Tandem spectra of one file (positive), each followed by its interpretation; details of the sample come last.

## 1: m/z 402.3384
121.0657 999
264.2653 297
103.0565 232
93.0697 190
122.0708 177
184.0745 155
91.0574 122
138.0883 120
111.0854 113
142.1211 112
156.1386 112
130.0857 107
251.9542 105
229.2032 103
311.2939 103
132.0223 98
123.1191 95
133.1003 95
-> Tentative composition C26H44NO2+. Retention 8.7 min.
Annotated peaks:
  93.0697: C7H9+
  121.0657: C8H9O+
  130.0857: C6H12NO2+
  133.1003: C10H13+
  156.1386: C9H18NO+
  311.2939: C20H39O2+ loss of C6H5N

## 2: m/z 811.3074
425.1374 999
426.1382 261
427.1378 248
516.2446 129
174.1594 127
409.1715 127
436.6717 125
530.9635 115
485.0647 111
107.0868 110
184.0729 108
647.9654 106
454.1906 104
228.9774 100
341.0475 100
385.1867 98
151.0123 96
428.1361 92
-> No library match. No formula scored well. Low-mass fragments fit 174.1594 C8H20N3O+, 107.0868 C8H11+. Retention 5.7 min.

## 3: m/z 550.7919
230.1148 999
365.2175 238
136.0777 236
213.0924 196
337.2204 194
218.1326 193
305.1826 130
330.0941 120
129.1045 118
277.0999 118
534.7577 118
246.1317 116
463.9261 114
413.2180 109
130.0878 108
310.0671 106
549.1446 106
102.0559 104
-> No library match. No formula scored well. Low-mass fragments fit 102.0559 C4H8NO2+. Retention 4.0 min.

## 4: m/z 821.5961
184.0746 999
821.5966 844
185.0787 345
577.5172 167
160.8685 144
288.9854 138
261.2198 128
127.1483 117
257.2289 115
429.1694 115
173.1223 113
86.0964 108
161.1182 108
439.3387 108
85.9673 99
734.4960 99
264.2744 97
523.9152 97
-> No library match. No formula scored well. Low-mass fragments fit 127.1483 C9H19+, 86.0964 C5H12N+. Retention 9.9 min.

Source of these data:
Species named by the depositors: Homo sapiens
Mass spectrometer: maXis
Preparation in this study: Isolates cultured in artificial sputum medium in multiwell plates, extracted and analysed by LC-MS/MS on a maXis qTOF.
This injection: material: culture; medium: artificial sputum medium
Study: CF Strains ASM Media
